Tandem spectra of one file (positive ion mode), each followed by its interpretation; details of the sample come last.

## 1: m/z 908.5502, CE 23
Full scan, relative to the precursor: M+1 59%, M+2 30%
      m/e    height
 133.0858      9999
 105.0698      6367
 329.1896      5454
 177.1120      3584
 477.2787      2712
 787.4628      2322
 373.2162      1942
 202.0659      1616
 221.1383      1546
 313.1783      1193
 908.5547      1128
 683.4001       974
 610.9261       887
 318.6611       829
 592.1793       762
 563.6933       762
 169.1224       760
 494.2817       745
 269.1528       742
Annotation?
No confident match or formula. It comes off at 4.6 min.

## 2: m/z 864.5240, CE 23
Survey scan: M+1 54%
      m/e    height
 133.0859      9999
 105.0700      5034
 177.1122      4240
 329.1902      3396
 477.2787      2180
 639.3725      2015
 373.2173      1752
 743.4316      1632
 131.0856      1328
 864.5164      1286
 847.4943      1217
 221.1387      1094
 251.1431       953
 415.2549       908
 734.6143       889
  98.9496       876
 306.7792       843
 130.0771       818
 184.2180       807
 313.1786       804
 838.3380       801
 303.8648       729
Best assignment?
Not annotated. It comes off at 4.6 min.

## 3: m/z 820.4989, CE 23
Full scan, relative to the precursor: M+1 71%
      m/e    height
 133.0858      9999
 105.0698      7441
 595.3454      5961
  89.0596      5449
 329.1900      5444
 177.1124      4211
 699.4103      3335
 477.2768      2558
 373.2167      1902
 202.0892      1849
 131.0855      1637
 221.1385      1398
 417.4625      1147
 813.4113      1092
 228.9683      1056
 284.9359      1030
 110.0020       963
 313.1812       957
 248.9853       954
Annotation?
No annotation. It comes off at 4.7 min.

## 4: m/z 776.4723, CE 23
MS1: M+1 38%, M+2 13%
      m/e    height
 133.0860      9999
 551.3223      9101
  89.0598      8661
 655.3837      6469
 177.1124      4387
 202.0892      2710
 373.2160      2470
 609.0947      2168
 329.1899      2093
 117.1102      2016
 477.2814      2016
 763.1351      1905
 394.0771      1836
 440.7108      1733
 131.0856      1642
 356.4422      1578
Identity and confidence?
No annotation. It comes off at 4.7 min.

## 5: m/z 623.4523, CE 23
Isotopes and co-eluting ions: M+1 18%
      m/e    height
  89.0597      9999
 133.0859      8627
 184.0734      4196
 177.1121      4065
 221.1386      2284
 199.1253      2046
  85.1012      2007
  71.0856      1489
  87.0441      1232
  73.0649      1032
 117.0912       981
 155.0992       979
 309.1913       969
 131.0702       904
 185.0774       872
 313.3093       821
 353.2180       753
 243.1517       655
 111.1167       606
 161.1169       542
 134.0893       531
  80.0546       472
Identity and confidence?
Likely multiply charged ion. This ion alone may not settle the call. It comes off at 5.0 min.

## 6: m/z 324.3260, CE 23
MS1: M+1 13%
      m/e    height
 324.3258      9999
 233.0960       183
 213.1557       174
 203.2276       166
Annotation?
Ion formula C21H42NO+; adduct and structure open. Possibly formed in the source. It comes off at 5.0 min.

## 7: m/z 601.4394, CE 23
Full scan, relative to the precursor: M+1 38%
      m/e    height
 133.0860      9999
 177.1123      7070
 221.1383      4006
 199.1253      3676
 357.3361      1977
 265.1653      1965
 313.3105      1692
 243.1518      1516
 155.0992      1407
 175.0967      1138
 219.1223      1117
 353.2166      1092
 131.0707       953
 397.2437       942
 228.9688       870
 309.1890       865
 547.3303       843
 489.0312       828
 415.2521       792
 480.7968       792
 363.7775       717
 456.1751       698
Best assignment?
Likely multiply charged ion. This ion alone may not settle the call. It comes off at 5.0 min.

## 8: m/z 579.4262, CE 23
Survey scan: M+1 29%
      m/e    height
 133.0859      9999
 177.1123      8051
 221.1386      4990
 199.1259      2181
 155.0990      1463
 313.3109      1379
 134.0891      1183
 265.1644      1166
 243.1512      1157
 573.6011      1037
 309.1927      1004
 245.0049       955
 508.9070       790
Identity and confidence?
Likely multiply charged ion. This ion alone may not settle the call. It comes off at 5.1 min.

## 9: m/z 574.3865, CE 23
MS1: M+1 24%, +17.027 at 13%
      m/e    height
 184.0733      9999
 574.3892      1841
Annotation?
Ion formula probably C30H57NO7P+. Likely class: Glycerophospholipids. It comes off at 5.1 min.
Assigned peaks: m/z 184.0733 C5H15NO4P+; m/z 574.3892 C30H57NO7P+ (precursor)

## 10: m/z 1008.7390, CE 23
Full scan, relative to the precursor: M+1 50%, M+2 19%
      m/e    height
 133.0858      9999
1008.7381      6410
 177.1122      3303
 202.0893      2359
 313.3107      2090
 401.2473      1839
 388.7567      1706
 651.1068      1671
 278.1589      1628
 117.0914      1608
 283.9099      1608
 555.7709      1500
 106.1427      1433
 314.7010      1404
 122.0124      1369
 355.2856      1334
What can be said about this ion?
No confident match or formula. It comes off at 5.2 min.

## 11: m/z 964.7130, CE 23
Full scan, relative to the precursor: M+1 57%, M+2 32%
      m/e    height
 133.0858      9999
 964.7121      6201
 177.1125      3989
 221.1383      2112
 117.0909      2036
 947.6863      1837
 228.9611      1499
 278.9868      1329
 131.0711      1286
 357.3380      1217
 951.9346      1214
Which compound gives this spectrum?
C48H102NO17+; most likely C48H98O17 as [M+NH4]+. No structure assigned. It comes off at 5.2 min.
Assigned peaks: m/z 117.0909 C6H13O2+; m/z 131.0711 C6H11O3+; m/z 133.0858 C6H13O3+; m/z 177.1125 C8H17O4+; m/z 221.1383 C10H21O5+; m/z 357.3380 C25H43N+•; m/z 947.6863 C48H99O17+ (NH3 lost); m/z 964.7121 C48H102NO17+ (precursor)
Candidates for C48H98O17 [M+NH4]+, with the chance of each: CCCCCCCCCCCCCCCCOCCOCCOCCOCCOCCOCCOCCOCCOCCOCCOCCOCCOCCOCCOCCOCCO, p=0.47; other, p=0.53

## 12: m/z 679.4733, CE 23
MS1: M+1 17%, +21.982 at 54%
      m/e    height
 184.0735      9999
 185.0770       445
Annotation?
Ion formula probably C35H69NO9P+. What was isolated is the M+1 isotope of that ion. It comes off at 5.2 min.

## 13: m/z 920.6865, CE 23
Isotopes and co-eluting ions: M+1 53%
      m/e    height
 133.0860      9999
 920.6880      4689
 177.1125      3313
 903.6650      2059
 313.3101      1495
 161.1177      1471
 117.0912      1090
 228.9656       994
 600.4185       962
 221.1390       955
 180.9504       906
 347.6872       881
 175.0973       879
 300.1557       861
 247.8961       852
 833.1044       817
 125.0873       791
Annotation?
C46H98NO16+; most likely C46H94O16 as [M+NH4]+. No structure assigned. It comes off at 5.2 min.
Assigned peaks: m/z 117.0912 C6H13O2+; m/z 133.0860 C6H13O3+; m/z 161.1177 C8H17O3+; m/z 175.0973 C8H15O4+; m/z 177.1125 C8H17O4+; m/z 221.1390 C10H21O5+; m/z 313.3101 C20H41O2+; m/z 920.6880 C46H98NO16+ (precursor)
Candidates for C46H94O16 [M+NH4]+, with the chance of each: CCCCCCCCCCCCCCCCOCCOCCOCCOCCOCCOCCOCCOCCOCCOCCOCCOCCOCCOCCOCCO, p=0.45; other, p=0.55

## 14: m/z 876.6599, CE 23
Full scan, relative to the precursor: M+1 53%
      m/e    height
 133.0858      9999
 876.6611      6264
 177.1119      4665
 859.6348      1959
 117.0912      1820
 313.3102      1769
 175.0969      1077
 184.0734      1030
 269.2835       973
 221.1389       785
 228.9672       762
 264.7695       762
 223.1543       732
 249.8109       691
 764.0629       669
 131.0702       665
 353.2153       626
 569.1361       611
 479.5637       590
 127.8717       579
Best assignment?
C44H94NO15+; most likely C44H90O15 as [M+NH4]+. No structure assigned. Likely class: Organooxygen compounds. It comes off at 5.2 min.
Assigned peaks: m/z 117.0912 C6H13O2+; m/z 131.0702 C6H11O3+; m/z 133.0858 C6H13O3+; m/z 175.0969 C8H15O4+; m/z 177.1119 C8H17O4+; m/z 184.0734 C9H12O4+•; m/z 221.1389 C10H21O5+; m/z 223.1543 C10H23O5+; m/z 269.2835 C18H37O+; m/z 313.3102 C20H41O2+; m/z 859.6348 C44H91O15+ (NH3 lost); m/z 876.6611 C44H94NO15+ (precursor)
Candidates for C44H90O15 [M+NH4]+, with the chance of each: CCCCCCCCCCCCCCCCOCCOCCOCCOCCOCCOCCOCCOCCOCCOCCOCCOCCOCCOCCO, p=0.48; other, p=0.52

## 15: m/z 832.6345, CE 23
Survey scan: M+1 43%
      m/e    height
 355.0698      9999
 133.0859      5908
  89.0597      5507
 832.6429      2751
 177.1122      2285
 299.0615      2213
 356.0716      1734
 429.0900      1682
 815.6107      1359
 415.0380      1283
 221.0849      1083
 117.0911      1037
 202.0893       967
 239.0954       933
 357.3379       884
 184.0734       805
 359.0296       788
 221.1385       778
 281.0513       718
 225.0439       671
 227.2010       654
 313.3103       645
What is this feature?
Likely siloxane background ion. It comes off at 5.3 min.

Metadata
Organism or sample type: Homo sapiens
MS platform: Thermo Orbitrap Exploris 240
Sample: material: cultured fibroblast cells; strain: HFF-hTERT fibroblasts; treatment: mock infection; time: 24 hours post infection; chromatography: Reversed phase; Phenomenex Kinetex C18 (100 x 2.1mm,2.6um); infection status: Uninfected
Study: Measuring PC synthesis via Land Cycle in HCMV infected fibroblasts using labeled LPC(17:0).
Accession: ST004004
